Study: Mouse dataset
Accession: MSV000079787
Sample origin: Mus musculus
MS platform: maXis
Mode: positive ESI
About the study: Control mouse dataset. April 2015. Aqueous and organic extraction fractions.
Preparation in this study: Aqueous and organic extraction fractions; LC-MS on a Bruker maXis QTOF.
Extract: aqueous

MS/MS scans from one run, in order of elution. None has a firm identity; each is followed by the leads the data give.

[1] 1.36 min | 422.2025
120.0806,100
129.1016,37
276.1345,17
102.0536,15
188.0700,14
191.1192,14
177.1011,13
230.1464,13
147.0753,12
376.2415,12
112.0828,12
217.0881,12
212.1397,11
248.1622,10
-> Ion C19H28N5O6+, likely [M+H]+ of C19H27N5O6; structure open. A better scan would help confirm this. (p = 0.74).
Peak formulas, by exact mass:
  217.0881: C16H11N+•
  188.0700: C11H10NO2+
  177.1011: C10H13N2O+
  147.0753: C5H11N2O3+

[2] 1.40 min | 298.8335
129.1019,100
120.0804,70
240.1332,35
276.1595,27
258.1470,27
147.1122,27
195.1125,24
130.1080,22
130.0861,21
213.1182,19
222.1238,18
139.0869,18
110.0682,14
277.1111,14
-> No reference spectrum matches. No confident formula.

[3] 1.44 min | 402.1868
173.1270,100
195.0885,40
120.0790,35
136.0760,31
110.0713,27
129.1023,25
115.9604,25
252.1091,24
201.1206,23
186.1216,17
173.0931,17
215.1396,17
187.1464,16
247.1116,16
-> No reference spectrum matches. No confident formula. By mass alone: 136.0760 C8H10NO+. Often a marker: 136.0760 (tyrosine immonium); isomers are possible.

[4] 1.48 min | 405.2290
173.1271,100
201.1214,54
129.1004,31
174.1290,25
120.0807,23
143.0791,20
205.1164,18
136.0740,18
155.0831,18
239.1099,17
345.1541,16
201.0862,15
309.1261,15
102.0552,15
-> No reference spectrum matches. No confident formula. By mass alone: 102.0552 C4H8NO2+.

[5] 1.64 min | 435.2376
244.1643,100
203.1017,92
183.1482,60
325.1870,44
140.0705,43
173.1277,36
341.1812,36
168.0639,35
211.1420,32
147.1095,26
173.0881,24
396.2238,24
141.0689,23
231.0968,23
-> Likely magnesium adduct ion: MgC15H38N3O8Na+. (p = 0.59)

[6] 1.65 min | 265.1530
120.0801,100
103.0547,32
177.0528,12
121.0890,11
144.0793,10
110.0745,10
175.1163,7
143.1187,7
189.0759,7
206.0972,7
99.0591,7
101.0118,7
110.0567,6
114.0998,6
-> Ion C14H21N2O3+, likely [M+H]+ of C14H20N2O3; structure open. A better scan would help confirm this. (p = 0.86).
Peak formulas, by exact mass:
  177.0528: C10H9O3+ (loss of C4H12N2)
  144.0793: C10H10N+
  121.0890: C8H11N+•
  103.0547: C8H7+

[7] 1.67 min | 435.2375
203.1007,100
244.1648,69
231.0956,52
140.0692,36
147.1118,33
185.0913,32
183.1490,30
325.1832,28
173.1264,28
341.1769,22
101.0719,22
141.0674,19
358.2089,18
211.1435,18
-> Likely magnesium adduct ion: MgC15H38N3O8Na+. (p = 0.59)

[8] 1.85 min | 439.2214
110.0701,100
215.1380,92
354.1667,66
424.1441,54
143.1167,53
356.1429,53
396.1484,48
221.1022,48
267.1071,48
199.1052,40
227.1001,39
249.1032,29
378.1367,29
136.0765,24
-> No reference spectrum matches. No confident formula.

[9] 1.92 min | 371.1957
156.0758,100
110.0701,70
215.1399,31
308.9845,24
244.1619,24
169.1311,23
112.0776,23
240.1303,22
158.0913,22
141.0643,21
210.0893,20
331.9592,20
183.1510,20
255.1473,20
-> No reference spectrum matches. No confident formula. By mass alone: 158.0913 C6H12N3O2+, 110.0701 C5H8N3+. Often a marker: 110.0701 (histidine immonium); isomers are possible.

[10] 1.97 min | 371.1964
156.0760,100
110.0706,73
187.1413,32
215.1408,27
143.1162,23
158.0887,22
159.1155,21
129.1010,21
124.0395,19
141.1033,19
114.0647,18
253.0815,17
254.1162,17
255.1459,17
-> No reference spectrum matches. No confident formula. By mass alone: 159.1155 C12H15+, 124.0395 C6H6NO2+, 114.0647 C4H8N3O+.

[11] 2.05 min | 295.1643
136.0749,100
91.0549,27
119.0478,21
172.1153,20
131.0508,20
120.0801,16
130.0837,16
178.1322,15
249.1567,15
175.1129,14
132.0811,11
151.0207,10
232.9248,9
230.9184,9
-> Ion C15H23N2O4+, likely [M+H]+ of C15H22N2O4; structure open. Class: Carboxylic acids and derivatives. (p = 0.82).
Peak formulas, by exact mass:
  136.0749: C8H10NO+
  132.0811: C9H10N+
  119.0478: C8H7O+
  91.0549: C7H7+

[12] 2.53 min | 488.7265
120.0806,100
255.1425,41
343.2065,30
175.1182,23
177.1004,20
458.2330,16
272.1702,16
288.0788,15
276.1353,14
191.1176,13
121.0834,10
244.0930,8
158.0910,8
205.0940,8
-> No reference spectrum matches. No confident formula.

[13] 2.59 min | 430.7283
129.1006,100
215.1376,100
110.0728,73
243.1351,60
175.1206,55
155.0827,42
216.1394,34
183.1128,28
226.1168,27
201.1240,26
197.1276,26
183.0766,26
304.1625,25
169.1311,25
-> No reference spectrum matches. No confident formula.

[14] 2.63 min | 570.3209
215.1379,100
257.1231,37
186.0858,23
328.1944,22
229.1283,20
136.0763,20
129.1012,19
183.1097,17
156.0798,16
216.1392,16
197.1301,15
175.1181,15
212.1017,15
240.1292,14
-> Tentative composition C25H44N7O8+. A better scan would help confirm this. (p = 0.64).
Peak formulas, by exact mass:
  240.1292: C6H18N5O5+
  229.1283: C9H17N4O3+
  215.1379: C10H19N2O3+
  212.1017: C9H14N3O3+
  186.0858: C7H12N3O3+
  183.1097: C7H13N5O+•
  175.1181: C6H15N4O2+
  156.0798: C11H10N+

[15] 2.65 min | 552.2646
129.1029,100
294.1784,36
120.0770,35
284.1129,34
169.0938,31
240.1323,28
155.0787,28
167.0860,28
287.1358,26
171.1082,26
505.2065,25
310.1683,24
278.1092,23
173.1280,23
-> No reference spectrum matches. No confident formula. By mass alone: 167.0860 C13H11+.
